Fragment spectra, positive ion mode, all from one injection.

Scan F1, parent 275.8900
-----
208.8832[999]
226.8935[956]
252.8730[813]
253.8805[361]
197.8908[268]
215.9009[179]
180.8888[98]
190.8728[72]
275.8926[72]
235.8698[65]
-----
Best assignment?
Likely inorganic or metal-containing ion. (p = 0.80). Retention time: 0.1 min.

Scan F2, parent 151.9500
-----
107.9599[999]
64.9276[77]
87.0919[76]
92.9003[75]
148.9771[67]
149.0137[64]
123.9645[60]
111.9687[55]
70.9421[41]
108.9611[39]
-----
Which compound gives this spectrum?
Likely inorganic or metal-containing ion. (p = 0.80). Retention time: 1.6 min.

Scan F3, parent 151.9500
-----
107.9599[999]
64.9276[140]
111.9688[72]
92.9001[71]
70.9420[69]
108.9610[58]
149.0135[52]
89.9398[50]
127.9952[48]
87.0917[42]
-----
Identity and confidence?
Likely inorganic or metal-containing ion. (p = 0.80). Retention time: 1.1 min.

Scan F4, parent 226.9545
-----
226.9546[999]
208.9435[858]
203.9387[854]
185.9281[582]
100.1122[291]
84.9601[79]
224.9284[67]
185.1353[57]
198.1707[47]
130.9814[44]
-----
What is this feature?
Likely inorganic or metal-containing ion. (p = 0.80). Retention time: 1.1 min.

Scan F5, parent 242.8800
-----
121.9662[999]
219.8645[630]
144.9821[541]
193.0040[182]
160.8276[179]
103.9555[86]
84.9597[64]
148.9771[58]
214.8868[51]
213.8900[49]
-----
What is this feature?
Likely inorganic or metal-containing ion. (p = 0.80). Retention time: 0.8 min.

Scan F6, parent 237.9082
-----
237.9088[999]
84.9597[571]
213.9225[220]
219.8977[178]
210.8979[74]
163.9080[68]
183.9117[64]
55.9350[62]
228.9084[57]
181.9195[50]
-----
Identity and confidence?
Likely inorganic or metal-containing ion. (p = 0.80). Retention time: 1.1 min.

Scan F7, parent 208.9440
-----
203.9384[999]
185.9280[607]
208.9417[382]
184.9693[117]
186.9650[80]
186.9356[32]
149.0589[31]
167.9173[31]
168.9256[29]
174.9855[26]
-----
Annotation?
Likely inorganic or metal-containing ion. (p = 0.80). Retention time: 1.1 min.

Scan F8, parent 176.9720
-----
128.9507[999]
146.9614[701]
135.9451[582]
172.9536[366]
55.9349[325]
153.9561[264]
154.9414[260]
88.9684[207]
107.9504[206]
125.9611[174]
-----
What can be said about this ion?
Likely iron adduct ion: FeC4H6N2ONa+. (p = 0.95). Retention time: 1.1 min.

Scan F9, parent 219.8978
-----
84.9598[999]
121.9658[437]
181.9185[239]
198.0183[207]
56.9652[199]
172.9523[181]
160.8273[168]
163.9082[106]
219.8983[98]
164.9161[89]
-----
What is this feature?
Likely inorganic or metal-containing ion. (p = 0.80). Retention time: 0.1 min.

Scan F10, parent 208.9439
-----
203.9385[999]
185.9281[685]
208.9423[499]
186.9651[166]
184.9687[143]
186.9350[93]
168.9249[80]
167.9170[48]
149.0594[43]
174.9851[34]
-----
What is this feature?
Likely inorganic or metal-containing ion. (p = 0.80). Retention time: 1.6 min.

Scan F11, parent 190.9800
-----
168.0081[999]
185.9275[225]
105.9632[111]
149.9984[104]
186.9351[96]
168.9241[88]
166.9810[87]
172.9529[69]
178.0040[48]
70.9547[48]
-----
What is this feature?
Likely inorganic or metal-containing ion. (p = 0.65). Retention time: 0.2 min.

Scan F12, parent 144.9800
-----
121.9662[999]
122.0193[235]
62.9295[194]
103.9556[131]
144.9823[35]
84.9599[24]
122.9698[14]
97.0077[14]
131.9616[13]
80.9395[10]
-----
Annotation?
Likely inorganic or metal-containing ion. (p = 0.80). Retention time: 0.8 min.

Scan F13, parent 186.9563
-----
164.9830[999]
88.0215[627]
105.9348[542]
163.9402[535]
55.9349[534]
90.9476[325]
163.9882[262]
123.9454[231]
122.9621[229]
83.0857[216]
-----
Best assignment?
Likely inorganic or metal-containing ion. (p = 0.80). Retention time: 0.1 min.

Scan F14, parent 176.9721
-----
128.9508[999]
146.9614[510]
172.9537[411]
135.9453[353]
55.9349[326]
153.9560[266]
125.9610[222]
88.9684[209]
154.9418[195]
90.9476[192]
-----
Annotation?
Likely inorganic or metal-containing ion. (p = 0.80). Retention time: 1.6 min.

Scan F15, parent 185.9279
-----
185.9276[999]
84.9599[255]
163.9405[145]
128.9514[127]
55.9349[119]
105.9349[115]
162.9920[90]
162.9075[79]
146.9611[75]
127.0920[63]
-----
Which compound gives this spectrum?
Likely inorganic or metal-containing ion. (p = 0.80). Retention time: 1.1 min.

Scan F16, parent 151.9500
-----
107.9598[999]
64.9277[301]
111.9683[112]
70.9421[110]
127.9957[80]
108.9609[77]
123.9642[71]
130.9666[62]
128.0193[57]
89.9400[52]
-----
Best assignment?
Likely inorganic or metal-containing ion. (p = 0.80). Retention time: 0.1 min.

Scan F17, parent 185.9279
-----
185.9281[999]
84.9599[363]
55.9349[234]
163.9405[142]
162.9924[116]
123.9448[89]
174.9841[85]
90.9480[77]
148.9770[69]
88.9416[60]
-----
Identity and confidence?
Likely inorganic or metal-containing ion. (p = 0.80). Retention time: 0.1 min.

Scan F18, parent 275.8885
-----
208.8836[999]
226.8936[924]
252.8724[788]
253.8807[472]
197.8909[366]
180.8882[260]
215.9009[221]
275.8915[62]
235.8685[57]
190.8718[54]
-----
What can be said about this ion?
Likely inorganic or metal-containing ion. (p = 0.80). Retention time: 1.1 min.

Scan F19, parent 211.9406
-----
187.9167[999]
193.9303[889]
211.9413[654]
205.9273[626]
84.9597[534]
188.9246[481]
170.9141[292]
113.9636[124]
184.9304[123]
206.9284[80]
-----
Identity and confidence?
Likely inorganic or metal-containing ion. (p = 0.80). Retention time: 0.8 min.

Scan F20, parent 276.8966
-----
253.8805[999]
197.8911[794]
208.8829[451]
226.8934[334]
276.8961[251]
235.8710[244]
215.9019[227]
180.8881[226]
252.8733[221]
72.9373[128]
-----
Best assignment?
Likely inorganic or metal-containing ion. (p = 0.80). Retention time: 1.1 min.

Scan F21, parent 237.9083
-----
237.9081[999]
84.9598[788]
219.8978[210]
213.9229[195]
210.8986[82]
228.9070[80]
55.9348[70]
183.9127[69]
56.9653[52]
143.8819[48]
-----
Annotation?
Likely inorganic or metal-containing ion. (p = 0.80). Retention time: 1.6 min.

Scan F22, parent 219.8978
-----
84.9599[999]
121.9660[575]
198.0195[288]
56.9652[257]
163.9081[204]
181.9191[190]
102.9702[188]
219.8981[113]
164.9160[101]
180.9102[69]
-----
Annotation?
Likely inorganic or metal-containing ion. (p = 0.80). Retention time: 1.1 min.

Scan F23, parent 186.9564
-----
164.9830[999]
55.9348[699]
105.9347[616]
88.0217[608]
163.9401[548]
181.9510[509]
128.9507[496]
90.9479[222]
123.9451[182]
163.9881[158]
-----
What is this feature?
Likely inorganic or metal-containing ion. (p = 0.80). Retention time: 1.3 min.

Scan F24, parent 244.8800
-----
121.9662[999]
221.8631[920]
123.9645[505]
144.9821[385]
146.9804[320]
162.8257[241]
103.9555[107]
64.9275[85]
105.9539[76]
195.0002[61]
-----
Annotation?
Likely inorganic or metal-containing ion. (p = 0.80). Retention time: 0.1 min.

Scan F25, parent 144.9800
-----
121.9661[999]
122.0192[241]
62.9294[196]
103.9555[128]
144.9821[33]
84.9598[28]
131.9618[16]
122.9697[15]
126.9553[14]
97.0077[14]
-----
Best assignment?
Likely inorganic or metal-containing ion. (p = 0.80). Retention time: 0.3 min.

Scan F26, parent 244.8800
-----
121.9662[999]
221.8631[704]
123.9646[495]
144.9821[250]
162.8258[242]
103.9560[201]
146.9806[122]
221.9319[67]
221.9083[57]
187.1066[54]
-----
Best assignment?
Likely inorganic or metal-containing ion. (p = 0.80). Retention time: 1.3 min.

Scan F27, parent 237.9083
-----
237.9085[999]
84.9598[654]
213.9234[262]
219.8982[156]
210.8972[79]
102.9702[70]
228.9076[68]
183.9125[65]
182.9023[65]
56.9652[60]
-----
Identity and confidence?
Likely inorganic or metal-containing ion. (p = 0.80). Retention time: 0.1 min.

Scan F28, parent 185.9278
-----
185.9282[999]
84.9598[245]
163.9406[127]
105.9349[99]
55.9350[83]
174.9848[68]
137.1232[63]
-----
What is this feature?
Likely inorganic or metal-containing ion. (p = 0.80). Retention time: 1.6 min.

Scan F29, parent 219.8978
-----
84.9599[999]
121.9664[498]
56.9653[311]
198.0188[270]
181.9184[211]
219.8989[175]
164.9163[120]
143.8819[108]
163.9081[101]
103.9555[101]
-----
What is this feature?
Likely inorganic or metal-containing ion. (p = 0.80). Retention time: 1.6 min.

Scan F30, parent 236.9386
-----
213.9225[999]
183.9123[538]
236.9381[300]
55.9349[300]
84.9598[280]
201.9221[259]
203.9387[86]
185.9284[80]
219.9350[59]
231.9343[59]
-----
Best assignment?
Likely inorganic or metal-containing ion. (p = 0.80). Retention time: 0.2 min.

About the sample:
MS platform: Q Exactive
Study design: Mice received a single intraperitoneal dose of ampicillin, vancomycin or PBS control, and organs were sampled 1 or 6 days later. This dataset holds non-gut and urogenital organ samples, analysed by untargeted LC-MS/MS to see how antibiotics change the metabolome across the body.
Run type: blank
Title: ABX 3D Mouse Plates 22-28
MassIVE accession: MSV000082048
